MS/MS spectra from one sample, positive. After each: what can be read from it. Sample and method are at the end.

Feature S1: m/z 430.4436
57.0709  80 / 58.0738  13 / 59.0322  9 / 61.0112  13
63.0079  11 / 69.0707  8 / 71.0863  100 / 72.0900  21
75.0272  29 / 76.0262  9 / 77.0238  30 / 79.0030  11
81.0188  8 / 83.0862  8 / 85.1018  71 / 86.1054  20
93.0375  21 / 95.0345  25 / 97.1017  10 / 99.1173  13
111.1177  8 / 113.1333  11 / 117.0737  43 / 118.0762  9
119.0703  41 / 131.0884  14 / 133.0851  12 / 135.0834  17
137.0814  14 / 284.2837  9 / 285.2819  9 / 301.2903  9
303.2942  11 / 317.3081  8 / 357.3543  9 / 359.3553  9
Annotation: Fragments with one fitting formula: 137.0814 C5H13O4+, 119.0703 C5H11O3+, 113.1333 C8H17+, 111.1177 C8H15+, 99.1173 C7H15+, 97.1017 C7H13+, 85.1018 C6H13+, 83.0862 C6H11+, 77.0238 C2H5O3+, 71.0863 C5H11+. Formula: undetermined. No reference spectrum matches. Elutes at 491 s. CE 30.

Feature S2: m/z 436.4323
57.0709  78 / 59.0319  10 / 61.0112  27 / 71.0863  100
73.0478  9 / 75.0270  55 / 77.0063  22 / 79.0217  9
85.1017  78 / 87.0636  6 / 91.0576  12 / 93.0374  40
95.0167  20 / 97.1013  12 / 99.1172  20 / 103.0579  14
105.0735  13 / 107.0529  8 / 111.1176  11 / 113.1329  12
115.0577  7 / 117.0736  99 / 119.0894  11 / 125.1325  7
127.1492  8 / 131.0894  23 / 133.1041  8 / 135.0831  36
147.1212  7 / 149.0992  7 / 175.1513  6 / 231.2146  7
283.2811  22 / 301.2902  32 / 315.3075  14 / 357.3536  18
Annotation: Fragments with one fitting formula: 125.1325 C9H17+, 113.1329 C8H17+, 111.1176 C8H15+, 99.1172 C7H15+, 97.1013 C7H13+, 85.1017 C6H13+, 71.0863 C5H11+. Formula: undetermined. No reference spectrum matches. Elutes at 492 s. CE 30.

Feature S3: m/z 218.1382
53.0394  4 [C4H5+] / 58.0660  7 / 71.0494  4 [C4H7O+] / 103.0015  4
111.0444  11 [C6H7O2+] / 113.0603  49 [C6H9O2+] / 119.0336  4 [C4H7O4+ (C6H13N lost)] / 120.0813  19
130.0327  6 / 137.0965  24 [C9H13O+ (CH7NO3 lost)] / 139.0756  5 [C8H11O2+ (C2H9NO2 lost)] / 141.0009  10
155.1058  57 / 165.0908  36 [C10H13O2+ (2 H2O + NH3 lost)] / 173.0812  9 [C8H13O4+ (C2H7N lost)] / 175.1227  6
176.1448  7 / 183.1026  44 [C10H15O3+ (H2O + NH3 lost)] / 201.1117  100
Annotation: C10H20NO4+; most likely C10H16O4 as [M+NH4]+. No structure assigned. Elutes at 493 s. CE 30.
Possible structures for C10H16O4 [M+NH4]+ (probability): Camphoric acid, CC1(C(=O)O)CCC(C(=O)O)C1(C)C: 0.37; 5,7-dioxodecanoic acid, CCCC(=O)CC(=O)CCCC(=O)O: 0.05; 2-[1-(carboxymethyl)cyclohexyl]acetic acid, O=C(O)CC1(CC(=O)O)CCCCC1: 0.03; something else: 0.55

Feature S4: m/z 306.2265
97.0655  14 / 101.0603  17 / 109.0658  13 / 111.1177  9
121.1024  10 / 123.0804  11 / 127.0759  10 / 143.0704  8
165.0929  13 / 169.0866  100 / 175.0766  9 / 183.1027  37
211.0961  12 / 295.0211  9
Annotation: Tentative formulas, best first: C15H32NO5+ (score 0.57, explains 36%). Under C15H32NO5+: fragment formulas: 143.0704 C7H11O3+, 127.0759 C7H11O2+, 123.0804 C8H11O+, 121.1024 C9H13+, 111.1177 C8H15+, 109.0658 C7H9O+, 101.0603 C5H9O2+, 97.0655 C6H9O+. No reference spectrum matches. Elutes at 493 s. CE 30.

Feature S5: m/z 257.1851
57.0705  6 [C4H9+] / 58.0660  6 [C3H8N+] / 69.0707  12 [C5H9+] / 70.1029  23
73.0403  100 [C2H5N2O+] / 81.0707  7 [C6H9+] / 83.0863  24 [C6H11+] / 89.0605  5
95.0863  19 [C7H11+] / 101.0709  7 [C4H9N2O+] / 109.1014  8 [C8H13+] / 110.0720  7
111.0811  16 [C7H11O+] / 113.0603  9 [C6H9O2+] / 115.0870  7 [C5H11N2O+] / 119.0866  7 [C9H11+]
120.0814  21 [C8H10N+] / 123.0804  6 [C8H11O+] / 137.0965  8 [C9H13O+] / 139.1487  7 [C10H19+]
141.1026  11 [C7H13N2O+] / 143.1175  11 [C7H15N2O+] / 151.1491  45 [C11H19+] / 152.1516  5
161.0968  6 [C11H13O+ (C2H12N2O2 lost)] / 166.0608  7 / 175.1117  7 [C12H15O+ (CH10N2O2 lost)] / 179.1062  9
181.0867  7 / 193.1214  14 / 194.1537  56 [C12H20NO+ (CH5NO2 lost)] / 203.1066  5
211.1809  59 [C12H23N2O+ (CH2O2 lost)] / 221.1174  9 / 229.9263  8 / 257.1837  40
Annotation: C13H25N2O3+; most likely C13H24N2O3 as [M+H]+. No structure assigned. Elutes at 494 s. CE 30.

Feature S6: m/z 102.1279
57.0705  1 [C4H9+ (C2H7N lost)] / 58.0660  7 [C3H8N+ (C3H8 lost)] / 60.0452  1 / 69.8836  1
71.0500  1 / 72.0818  3 [C4H10N+ (C2H6 lost)] / 74.0972  16 [C4H12N+ (C2H4 lost)] / 85.0289  1
87.0681  2 / 102.1286  100 [C6H16N+ (precursor)]
Annotation: [M+H]+ of C6H15N, probably Triethylamine, CCN(CC)CC. Likely class: Organonitrogen compounds. Elutes at 495 s. CE 30.
Possible structures for C6H15N [M+H]+ (probability): Triethylamine, CCN(CC)CC: 0.75; something else: 0.25

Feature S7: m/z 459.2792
87.0443  6 [C4H7O2+] / 89.0605  100 [C4H9O2+] / 133.0865  43 [C6H13O3+]
Annotation: [M+H]+ of C20H42O11, probably decaethylene glycol, OCCOCCOCCOCCOCCOCCOCCOCCOCCOCCO. Likely class: Organooxygen compounds. Elutes at 498 s. CE 30.
Possible structures for C20H42O11 [M+H]+ (probability): decaethylene glycol, OCCOCCOCCOCCOCCOCCOCCOCCOCCOCCO: 0.90; something else: 0.10

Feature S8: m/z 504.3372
86.0970  8 / 87.0451  8 [C4H7O2+] / 89.0606  100 [C4H9O2+] / 90.9465  6
103.0392  12 [C4H7O3+] / 129.1025  7 / 133.0866  62 [C6H13O3+] / 167.0700  6 [C9H11O3+]
177.1111  13 / 395.1439  6 / 493.2091  7
Annotation: [M+NH4]+ of C22H46O11; best candidate, uncertain: CCOCCOCCOCCOCCOCCOCCOCCOCCOCCOCCO. Likely class: Organooxygen compounds. Elutes at 499 s. CE 30.
Possible structures for C22H46O11 [M+NH4]+ (probability): CCOCCOCCOCCOCCOCCOCCOCCOCCOCCOCCO: 0.61; OCCOCCOCCOCCOCCCCOCCOCCOCCOCCOCCO: 0.03; something else: 0.36

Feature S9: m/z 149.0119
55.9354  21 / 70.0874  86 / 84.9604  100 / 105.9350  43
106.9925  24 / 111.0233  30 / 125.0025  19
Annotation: Likely inorganic or metal-containing ion. Elutes at 500 s. CE 30.

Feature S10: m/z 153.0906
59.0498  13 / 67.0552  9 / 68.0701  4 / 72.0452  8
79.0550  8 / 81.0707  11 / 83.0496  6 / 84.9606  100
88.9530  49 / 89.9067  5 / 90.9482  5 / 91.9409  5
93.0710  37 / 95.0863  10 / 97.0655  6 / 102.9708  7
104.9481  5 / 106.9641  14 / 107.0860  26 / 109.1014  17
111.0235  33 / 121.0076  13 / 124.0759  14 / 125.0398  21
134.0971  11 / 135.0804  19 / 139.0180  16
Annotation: C9H13O2+; most likely C9H12O2 as [M+H]+. No structure assigned. Some main peaks are unassigned, so the spectrum may be mixed. Elutes at 500 s. CE 30.

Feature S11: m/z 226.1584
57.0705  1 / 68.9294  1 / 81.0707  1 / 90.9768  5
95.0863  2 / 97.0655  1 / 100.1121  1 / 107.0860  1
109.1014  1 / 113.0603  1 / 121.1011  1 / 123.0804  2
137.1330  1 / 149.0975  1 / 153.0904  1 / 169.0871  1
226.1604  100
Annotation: Ion formula probably C16H20N+. Elutes at 500 s. CE 30.

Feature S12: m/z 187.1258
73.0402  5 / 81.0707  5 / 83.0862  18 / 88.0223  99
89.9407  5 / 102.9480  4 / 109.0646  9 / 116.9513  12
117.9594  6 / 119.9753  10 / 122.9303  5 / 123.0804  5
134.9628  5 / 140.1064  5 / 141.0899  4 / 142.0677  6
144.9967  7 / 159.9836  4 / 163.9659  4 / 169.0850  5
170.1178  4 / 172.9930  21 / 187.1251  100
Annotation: Fragments with one fitting formula: 83.0862 C6H11+. Formula: undetermined. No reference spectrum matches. Elutes at 502 s. CE 30.

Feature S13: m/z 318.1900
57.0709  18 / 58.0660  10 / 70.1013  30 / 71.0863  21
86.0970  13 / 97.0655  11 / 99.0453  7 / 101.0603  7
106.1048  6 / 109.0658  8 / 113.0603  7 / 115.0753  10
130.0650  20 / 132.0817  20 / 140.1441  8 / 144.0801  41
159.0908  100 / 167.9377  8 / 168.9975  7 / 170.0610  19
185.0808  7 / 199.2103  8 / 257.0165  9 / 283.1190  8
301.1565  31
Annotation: Ion formula probably C15H28NO6+. This scan alone may not settle the call. Elutes at 503 s. CE 30.

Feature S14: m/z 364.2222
72.0817  90 [C4H10N+] / 120.0813  6 [C8H10N+] / 152.0573  5 / 166.0866  9 [C9H12NO2+]
171.1491  100 [C9H19N2O+] / 172.1519  7 / 199.1433  11 / 265.1539  8
Annotation: Likely Val-Val-Phe, CC(C)C(N)C(=O)NC(C(=O)NC(Cc1ccccc1)C(=O)O)C(C)C or a close isomer (C19H29N3O4, [M+H]+). Likely class: Polypeptides. Elutes at 504 s. CE 30.
Possible structures for C19H29N3O4 [M+H]+ (probability): Val-Val-Phe, CC(C)C(N)C(=O)NC(C(=O)NC(Cc1ccccc1)C(=O)O)C(C)C: 0.75; something else: 0.25

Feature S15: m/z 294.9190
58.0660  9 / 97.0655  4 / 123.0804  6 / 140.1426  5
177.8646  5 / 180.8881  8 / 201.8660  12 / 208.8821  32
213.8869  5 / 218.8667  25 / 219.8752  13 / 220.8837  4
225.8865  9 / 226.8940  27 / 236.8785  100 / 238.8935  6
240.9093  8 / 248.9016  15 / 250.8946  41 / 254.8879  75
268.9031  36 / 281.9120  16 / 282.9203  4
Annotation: Likely inorganic or metal-containing ion. Elutes at 505 s. CE 30.

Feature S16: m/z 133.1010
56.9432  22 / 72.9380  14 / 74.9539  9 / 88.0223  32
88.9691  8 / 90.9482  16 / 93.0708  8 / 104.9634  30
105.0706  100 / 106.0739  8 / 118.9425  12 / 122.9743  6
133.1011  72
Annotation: Ion formula C10H13+; adduct and structure open. Elutes at 505 s. CE 30.

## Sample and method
Organism: Homo sapiens
MS platform: Agilent 6545 QTOF
Preparation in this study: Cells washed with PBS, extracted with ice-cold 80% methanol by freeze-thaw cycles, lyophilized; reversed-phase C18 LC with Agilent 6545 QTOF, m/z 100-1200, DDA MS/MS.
Sample: strain: MDA-MB-231; extract: 80% methanol; genotype: KDM2B knockdown (shKDM2B); material: breast cancer cells; chromatography: Reversed phase; Agilent InfityLab Poroshell 120 SB-C18 (100 x 2.1mm, 2.7um)
Data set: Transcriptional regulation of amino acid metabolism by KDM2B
